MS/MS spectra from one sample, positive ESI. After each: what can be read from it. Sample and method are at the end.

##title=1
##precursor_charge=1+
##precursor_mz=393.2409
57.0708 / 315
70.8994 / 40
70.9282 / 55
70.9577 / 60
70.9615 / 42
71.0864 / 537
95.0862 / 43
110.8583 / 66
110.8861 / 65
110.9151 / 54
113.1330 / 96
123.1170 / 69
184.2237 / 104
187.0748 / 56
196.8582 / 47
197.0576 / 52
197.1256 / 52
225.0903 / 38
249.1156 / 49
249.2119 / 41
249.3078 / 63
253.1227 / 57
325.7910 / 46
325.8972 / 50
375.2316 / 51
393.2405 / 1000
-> Tentatively the lipid LPA 16:0 (C19H39O7P, [M+H-H2O]+). Retention 5.0 min.
Peak formulas, by exact mass: 393.2405 C19H38O6P+ precursor | 375.2316 C19H36O5P+ | 225.0903 C8H18O5P+ | 197.0576 C6H14O5P+ | 187.0748 C5H16O5P+ | 123.1170 C9H15+ | 113.1330 C8H17+ | 95.0862 C7H11+ | 71.0864 C5H11+ | 57.0708 C4H9+

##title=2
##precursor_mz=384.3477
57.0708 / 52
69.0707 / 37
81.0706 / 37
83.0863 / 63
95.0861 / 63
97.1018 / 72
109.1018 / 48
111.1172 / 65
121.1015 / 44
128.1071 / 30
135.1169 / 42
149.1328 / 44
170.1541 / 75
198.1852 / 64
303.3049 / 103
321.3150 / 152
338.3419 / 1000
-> The ion is C23H46NO3+. Retention 5.0 min.

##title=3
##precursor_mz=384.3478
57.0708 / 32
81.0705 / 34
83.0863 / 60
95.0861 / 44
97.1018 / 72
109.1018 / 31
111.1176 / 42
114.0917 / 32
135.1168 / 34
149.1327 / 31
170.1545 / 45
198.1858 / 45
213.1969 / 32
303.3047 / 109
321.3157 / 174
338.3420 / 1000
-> The ion is C23H46NO3+. Retention 4.9 min.

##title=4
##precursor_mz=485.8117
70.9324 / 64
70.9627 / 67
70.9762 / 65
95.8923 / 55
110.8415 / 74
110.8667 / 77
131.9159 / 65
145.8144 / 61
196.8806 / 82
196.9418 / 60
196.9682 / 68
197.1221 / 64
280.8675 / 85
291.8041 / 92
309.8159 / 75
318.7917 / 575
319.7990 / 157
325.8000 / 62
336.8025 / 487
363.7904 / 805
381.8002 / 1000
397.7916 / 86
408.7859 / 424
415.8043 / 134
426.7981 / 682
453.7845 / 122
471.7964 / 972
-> Likely inorganic or metal-containing ion. Retention 4.9 min.

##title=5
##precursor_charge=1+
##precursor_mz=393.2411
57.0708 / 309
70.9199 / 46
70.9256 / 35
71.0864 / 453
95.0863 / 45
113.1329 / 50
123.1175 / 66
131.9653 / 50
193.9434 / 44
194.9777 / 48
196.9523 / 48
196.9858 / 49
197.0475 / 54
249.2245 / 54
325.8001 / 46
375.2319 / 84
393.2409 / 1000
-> Tentatively the lipid LPA 16:0 (C19H39O7P, [M+H-H2O]+). A better scan would help confirm this. Retention 5.1 min.
Peak formulas, by exact mass: 393.2409 C19H38O6P+ precursor | 375.2319 C19H36O5P+ | 123.1175 C9H15+ | 113.1329 C8H17+ | 95.0863 C7H11+ | 71.0864 C5H11+ | 57.0708 C4H9+

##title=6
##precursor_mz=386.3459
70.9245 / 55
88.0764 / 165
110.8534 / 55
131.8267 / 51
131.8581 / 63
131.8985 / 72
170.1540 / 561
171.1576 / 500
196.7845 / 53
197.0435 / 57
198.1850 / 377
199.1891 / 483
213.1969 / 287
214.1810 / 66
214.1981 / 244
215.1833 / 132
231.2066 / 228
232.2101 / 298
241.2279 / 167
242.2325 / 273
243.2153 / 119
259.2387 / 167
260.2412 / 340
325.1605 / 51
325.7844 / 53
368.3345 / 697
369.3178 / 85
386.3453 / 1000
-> Tentative composition C22H45N2O3+. What was isolated is the M+1 isotope of that ion. Retention 5.0 min.

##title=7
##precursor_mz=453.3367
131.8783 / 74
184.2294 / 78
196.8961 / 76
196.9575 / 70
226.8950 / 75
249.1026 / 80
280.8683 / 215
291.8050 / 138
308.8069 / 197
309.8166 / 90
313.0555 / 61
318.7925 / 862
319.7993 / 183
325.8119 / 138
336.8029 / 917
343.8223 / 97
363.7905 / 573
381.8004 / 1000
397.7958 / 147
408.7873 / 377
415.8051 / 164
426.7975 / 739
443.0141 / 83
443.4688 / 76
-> Tentative composition C30H45O3+. Much of the strong signal is not assigned to this ion. Retention 5.2 min.

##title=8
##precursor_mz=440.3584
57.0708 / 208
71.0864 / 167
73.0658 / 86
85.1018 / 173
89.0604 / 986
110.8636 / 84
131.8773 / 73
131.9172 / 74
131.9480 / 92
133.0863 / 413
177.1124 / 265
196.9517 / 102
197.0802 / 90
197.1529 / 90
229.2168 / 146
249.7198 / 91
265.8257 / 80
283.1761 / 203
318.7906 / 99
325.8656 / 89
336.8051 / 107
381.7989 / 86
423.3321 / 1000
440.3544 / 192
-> C22H50NO7+; most likely C22H46O7 as [M+NH4]+. No structure assigned. Likely class: Organooxygen compounds. Retention 4.6 min.
Possible structures for C22H46O7 [M+NH4]+ (probability): CCCCCCCCCCOCCOCCOCCOCCOCCOCCO 0.42 | CCCCCCCCC(C)OCCOCCOCCOCCOCCOCCO (in silico) 0.05 | CCCCCC(CCC)COCCOCCOCCOCCOCCOCCO 0.05 | not listed 0.48
Peak formulas, by exact mass: 283.1761 C12H27O7+ | 229.2168 C14H29O2+ | 177.1124 C8H17O4+ | 133.0863 C6H13O3+ | 89.0604 C4H9O2+ | 85.1018 C6H13+ | 73.0658 C4H9O+ | 71.0864 C5H11+ | 57.0708 C4H9+

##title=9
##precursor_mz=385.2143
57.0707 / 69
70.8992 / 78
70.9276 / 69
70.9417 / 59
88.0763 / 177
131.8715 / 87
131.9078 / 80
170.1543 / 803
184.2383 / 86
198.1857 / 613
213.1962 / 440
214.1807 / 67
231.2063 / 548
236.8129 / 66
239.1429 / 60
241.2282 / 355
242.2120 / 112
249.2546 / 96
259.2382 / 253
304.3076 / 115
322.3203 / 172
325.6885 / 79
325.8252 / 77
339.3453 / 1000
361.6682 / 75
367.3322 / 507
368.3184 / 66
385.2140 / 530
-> The ion is C22H34KO3+. Another ion of the same compound would help confirm this. Much of the strong signal is not assigned to this ion. Retention 4.7 min.

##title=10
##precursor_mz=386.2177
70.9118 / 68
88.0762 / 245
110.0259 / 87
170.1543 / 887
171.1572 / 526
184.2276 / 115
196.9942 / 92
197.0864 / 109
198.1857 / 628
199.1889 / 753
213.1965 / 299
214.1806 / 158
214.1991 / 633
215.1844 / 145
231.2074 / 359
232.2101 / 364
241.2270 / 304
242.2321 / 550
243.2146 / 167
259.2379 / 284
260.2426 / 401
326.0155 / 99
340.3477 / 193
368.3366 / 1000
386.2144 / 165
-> Low-mass fragments fit 170.1543 C10H20NO+, 88.0762 C4H10NO+. Formula: undetermined. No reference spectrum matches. Retention 4.9 min.

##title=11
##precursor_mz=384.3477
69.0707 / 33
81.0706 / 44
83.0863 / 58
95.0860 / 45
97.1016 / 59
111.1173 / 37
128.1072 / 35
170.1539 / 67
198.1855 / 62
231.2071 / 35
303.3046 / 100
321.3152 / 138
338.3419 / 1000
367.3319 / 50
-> The ion is C23H46NO3+. Retention 5.1 min.

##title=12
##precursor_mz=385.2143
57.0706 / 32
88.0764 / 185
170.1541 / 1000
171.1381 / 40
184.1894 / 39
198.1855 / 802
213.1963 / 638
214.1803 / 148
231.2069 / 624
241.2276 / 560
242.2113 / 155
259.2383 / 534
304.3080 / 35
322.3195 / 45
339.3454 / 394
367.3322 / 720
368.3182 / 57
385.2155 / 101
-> The ion is C22H34KO3+. Another ion of the same compound would help confirm this. Much of the strong signal is not assigned to this ion. Retention 4.8 min.

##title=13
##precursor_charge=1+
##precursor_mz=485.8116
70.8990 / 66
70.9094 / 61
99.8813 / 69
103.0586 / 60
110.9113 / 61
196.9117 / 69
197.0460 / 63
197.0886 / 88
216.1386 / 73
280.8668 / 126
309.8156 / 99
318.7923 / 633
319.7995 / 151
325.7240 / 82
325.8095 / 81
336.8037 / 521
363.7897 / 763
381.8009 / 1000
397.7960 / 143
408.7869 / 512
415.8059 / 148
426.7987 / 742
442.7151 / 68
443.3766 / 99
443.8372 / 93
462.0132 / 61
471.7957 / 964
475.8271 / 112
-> Likely inorganic or metal-containing ion. Retention 5.1 min.

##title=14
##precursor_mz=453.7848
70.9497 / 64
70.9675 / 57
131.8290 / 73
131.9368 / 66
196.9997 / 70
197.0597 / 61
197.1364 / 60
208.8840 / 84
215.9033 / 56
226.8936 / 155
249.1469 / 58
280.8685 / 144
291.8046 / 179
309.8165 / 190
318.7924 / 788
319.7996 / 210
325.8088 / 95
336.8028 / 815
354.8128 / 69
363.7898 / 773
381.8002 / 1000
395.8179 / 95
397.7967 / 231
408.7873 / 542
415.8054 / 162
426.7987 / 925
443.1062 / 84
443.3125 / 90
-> Likely inorganic or metal-containing ion. Retention 4.9 min.

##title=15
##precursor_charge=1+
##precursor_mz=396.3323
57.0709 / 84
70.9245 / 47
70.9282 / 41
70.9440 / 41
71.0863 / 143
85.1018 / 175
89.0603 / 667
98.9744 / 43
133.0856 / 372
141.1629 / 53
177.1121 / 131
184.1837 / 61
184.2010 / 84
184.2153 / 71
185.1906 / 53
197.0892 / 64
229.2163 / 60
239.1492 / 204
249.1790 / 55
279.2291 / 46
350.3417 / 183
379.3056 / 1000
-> C20H46NO6+; most likely C20H42O6 as [M+NH4]+. No structure assigned. Likely class: Organooxygen compounds. Retention 4.6 min.
Possible structures for C20H42O6 [M+NH4]+ (probability): 2-[2-[2-[2-(2-decoxyethoxy)ethoxy]ethoxy]ethoxy]ethanol, CCCCCCCCCCOCCOCCOCCOCCOCCO 0.35 | CC(C)CCCCCCCOCCOCCOCCOCCOCCO 0.11 | CCCCCCC(C)CCOCCOCCOCCOCCOCCO 0.05 | CCCCC(C)CCCCOCCOCCOCCOCCOCCO 0.05 | CCCCCCCC(C)COCCOCCOCCOCCOCCO 0.05 | not listed 0.39
Peak formulas, by exact mass: 239.1492 C10H23O6+ | 185.1906 C12H25O+ | 177.1121 C8H17O4+ | 133.0856 C6H13O3+ | 89.0603 C4H9O2+ | 85.1018 C6H13+ | 71.0863 C5H11+ | 57.0709 C4H9+

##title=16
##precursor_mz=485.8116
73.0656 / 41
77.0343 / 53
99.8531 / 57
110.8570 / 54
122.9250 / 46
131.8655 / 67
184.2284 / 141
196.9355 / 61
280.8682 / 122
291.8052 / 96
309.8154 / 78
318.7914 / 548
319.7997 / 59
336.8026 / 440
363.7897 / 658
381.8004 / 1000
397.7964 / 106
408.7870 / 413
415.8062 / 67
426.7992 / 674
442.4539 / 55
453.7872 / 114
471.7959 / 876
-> Likely inorganic or metal-containing ion. Retention 4.8 min.

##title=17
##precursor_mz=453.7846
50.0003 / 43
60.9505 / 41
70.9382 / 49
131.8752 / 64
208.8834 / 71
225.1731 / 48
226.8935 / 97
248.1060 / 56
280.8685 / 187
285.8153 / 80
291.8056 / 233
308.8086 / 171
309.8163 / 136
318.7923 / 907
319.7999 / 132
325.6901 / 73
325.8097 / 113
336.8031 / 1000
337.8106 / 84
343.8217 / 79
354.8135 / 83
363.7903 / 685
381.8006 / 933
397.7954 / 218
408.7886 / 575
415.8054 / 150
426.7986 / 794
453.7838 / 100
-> Likely inorganic or metal-containing ion. Retention 5.2 min.

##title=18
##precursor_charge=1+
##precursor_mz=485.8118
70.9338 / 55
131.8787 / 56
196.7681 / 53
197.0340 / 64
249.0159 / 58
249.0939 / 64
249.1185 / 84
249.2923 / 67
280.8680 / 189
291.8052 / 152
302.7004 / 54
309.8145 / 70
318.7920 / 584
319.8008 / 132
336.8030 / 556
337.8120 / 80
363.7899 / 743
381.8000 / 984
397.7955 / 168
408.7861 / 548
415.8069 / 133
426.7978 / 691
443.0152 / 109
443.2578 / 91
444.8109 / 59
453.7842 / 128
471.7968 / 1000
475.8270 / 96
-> Likely inorganic or metal-containing ion. Retention 4.7 min.

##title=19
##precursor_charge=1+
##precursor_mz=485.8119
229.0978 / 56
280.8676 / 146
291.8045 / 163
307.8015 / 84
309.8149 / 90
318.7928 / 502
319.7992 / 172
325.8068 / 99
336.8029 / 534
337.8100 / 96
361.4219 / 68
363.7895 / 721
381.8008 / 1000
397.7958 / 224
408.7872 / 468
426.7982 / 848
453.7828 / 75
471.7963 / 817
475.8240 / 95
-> Likely inorganic or metal-containing ion. Retention 5.0 min.

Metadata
Source: Halapricum desulfurican
Mass spectrometer: Q Exactive
This injection: material: archaeal cells, intact polar lipids; strain: HSR12-1
Project: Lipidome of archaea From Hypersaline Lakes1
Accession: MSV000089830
